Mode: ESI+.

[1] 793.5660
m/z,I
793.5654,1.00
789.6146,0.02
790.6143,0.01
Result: Ion formula probably C40H82NaO13+. This ion alone may not settle the call. Retention 7.6 min.

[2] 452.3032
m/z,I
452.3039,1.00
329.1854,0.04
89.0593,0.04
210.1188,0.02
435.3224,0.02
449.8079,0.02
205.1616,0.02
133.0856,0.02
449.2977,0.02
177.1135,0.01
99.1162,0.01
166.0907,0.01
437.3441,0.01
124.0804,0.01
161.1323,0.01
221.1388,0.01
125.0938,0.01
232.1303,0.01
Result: Low-mass fragments fit 161.1323 C12H17+, 133.0856 C6H13O3+, 99.1162 C7H15+, 89.0593 C4H9O2+. Possible markers: 133.0856 (polyethylene glycol unit), 89.0593 (polyethylene glycol unit). Retention 7.6 min.

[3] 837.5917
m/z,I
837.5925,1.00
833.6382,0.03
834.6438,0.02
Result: The ion is C42H86NaO14+. This ion alone may not settle the call. Retention 7.6 min.

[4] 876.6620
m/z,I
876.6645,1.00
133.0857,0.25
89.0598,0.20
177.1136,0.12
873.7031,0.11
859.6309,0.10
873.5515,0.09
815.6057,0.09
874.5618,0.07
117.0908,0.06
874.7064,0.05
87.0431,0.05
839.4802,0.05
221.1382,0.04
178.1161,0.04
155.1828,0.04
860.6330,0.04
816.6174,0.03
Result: Ion formula probably C44H94NO15+. (p = 0.76). Retention 7.6 min.
Peak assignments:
876.6645 C44H94NO15+ (precursor)
859.6309 C44H91O15+
815.6057 C42H87O14+
221.1382 C10H21O5+
177.1136 C11H15NO+•
133.0857 C6H13O3+
117.0908 C6H13O2+
89.0598 C4H9O2+
87.0431 C4H7O2+

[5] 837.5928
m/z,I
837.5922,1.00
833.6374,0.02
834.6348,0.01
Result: Ion formula probably C42H86NaO14+. This ion alone may not settle the call. Retention 7.6 min.

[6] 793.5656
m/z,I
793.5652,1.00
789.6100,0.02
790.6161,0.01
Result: Ion formula probably C40H82NaO13+. This ion alone may not settle the call. Retention 7.6 min.

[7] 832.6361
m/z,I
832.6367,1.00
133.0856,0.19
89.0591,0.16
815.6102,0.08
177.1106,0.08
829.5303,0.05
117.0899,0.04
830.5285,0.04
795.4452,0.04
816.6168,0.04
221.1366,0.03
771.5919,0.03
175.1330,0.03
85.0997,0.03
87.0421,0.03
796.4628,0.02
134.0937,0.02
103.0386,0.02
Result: Ion formula probably C42H90NO14+. This scan alone may not settle the call. (p = 0.73). Retention 7.6 min.
Peak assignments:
832.6367 C42H90NO14+ (precursor)
815.6102 C42H87O14+
175.1330 C9H19O3+
133.0856 C6H13O3+
117.0899 C6H13O2+
103.0386 C4H7O3+
89.0591 C4H9O2+
Possible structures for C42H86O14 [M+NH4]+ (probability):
0.27 CCCCCCCCCCCCCCCCOCCOCCOCCOCCOCCOCCOCCOCCOCCOCCOCCOCCOCCO
0.73 other

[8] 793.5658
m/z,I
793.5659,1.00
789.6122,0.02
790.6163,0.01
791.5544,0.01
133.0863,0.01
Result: Ion formula probably C40H82NaO13+. This ion alone may not settle the call. Retention 7.6 min.
